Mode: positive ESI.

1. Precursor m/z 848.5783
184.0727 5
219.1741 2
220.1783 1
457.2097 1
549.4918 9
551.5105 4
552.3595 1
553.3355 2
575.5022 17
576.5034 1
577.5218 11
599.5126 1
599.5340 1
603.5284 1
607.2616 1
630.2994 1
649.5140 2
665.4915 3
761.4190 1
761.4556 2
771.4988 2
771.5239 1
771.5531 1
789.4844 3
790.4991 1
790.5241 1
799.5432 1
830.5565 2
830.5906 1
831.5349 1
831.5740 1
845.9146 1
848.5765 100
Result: A weak lead: PC 38:4;O, C46H84NO9P, [M+Na]+. This ion alone may not settle the call. RT 5.3 min.

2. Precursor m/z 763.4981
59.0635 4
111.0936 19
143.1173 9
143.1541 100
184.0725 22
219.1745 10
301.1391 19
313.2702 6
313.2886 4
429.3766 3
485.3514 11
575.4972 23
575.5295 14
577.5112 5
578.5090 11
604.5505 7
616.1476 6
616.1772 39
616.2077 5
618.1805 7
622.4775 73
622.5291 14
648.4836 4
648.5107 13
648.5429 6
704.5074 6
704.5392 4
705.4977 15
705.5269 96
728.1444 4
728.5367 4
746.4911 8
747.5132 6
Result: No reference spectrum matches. No confident formula. Precursor loses C2H8NO4P to 622.4775. Low-mass fragments fit 143.1541 C8H19N2+. RT 5.4 min.

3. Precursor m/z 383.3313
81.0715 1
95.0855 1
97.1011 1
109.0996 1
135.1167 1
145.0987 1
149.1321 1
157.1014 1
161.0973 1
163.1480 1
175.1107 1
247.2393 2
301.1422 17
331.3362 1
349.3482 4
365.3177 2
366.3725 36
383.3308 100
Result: Best ion formula, uncertain: C27H43O+. This spectrum alone may not be enough to confirm it. RT 5.4 min.

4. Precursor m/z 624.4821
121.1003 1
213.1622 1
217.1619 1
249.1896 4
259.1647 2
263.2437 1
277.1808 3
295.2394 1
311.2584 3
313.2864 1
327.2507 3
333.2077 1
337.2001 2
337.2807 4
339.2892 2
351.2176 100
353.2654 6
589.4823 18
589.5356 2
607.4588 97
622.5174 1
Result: Best ion formula, uncertain: C36H66NO7+. RT 5.6 min.

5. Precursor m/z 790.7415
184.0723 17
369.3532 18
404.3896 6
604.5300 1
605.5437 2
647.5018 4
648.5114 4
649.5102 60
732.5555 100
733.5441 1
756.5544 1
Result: Best ion formula, uncertain: C54H96NO2+. Some main peaks are unassigned, so the spectrum may be mixed. RT 6.0 min.

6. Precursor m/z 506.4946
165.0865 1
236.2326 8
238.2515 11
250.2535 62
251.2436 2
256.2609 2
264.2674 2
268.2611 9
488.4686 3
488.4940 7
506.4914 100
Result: A weak lead: Cer 33:1;O2, C33H65NO3, [M+H-H2O]+. This ion alone may not settle the call. RT 6.5 min.

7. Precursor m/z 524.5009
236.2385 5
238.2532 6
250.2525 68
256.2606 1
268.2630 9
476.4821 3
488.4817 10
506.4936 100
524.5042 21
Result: A weak lead: Cer 33:1;O2, C33H65NO3, [M+H]+. RT 6.5 min.

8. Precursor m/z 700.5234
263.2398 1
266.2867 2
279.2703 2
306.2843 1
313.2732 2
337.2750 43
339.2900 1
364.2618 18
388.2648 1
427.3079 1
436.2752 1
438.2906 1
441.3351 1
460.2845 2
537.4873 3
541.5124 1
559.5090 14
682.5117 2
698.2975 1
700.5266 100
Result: A weak lead: PE O-34:3, C39H74NO7P, [M+H]+. RT 6.7 min.

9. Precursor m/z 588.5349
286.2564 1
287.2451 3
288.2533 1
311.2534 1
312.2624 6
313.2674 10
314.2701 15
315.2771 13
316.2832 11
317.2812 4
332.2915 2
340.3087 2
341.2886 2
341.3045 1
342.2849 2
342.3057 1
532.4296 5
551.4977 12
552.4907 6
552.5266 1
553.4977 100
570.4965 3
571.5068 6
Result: A weak lead: Cer 36:1;O2, C36H71NO3, [M+Na]+. This ion alone may not settle the call. RT 7.5 min.

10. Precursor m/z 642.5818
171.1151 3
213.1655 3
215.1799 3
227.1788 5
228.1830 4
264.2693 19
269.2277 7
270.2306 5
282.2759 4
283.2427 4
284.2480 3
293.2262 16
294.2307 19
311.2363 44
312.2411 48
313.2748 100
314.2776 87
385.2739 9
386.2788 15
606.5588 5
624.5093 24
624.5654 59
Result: Best ion formula, uncertain: C42H76NO3+. RT 7.5 min.

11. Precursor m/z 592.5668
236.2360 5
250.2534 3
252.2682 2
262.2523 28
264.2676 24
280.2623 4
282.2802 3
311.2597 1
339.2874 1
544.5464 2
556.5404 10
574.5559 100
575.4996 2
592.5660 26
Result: A weak lead: Cer 38:2;O2, C38H73NO3, [M+H]+. RT 7.5 min.

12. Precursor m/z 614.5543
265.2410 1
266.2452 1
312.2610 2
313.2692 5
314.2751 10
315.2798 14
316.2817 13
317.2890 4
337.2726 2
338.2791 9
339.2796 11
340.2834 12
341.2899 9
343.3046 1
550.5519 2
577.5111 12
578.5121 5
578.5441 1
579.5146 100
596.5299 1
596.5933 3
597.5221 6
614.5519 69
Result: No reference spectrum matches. Formula candidates: C40H72NO3+ (score 0.23, explains 45%). Precursor loses H2O + NH3 to 579.5146. RT 7.6 min.

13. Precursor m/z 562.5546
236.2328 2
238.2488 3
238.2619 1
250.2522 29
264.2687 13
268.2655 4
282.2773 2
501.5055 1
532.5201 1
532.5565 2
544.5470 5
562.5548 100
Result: The ion is C37H72NO2+. A better scan would help confirm this. RT 7.7 min.

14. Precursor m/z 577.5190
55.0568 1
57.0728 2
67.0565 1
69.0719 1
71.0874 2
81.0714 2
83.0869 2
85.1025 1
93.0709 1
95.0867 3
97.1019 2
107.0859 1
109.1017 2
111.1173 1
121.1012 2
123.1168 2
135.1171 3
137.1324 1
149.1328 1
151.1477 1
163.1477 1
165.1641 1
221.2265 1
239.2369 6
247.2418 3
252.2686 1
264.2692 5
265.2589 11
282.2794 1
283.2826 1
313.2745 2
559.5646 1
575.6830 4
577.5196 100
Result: The ion is C37H69O4+. RT 7.9 min.

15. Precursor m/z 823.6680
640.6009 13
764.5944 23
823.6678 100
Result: [M+Na]+ of SM 41:1;O2, C46H93N2O6P. RT 8.1 min.

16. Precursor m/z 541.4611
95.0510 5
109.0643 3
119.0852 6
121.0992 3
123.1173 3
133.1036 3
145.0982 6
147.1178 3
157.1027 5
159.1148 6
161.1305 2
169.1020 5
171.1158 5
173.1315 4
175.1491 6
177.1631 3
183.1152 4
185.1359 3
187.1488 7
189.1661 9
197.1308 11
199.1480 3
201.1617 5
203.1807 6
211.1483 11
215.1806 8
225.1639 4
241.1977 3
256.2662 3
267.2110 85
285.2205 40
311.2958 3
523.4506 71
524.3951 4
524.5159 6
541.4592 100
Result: Best ion formula, uncertain: C36H61O3+. RT 8.2 min.

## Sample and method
Organism: Mus musculus
Study design: Untargeted lipidomics compares hepatic lipid profiles of wild type and knockout mice fed a high fat diet for 10 weeks. Each sample pooled liver tissue from three mice of the same group.
This injection: method: QTOF positive mode; medium: high fat diet for 10 weeks; genotype: wild type; material: liver
Dataset: Metabolomics Workbench ST000683 - GNPS - Untargeted Lipidomics for hepatic lipid profile wild type versus knockout
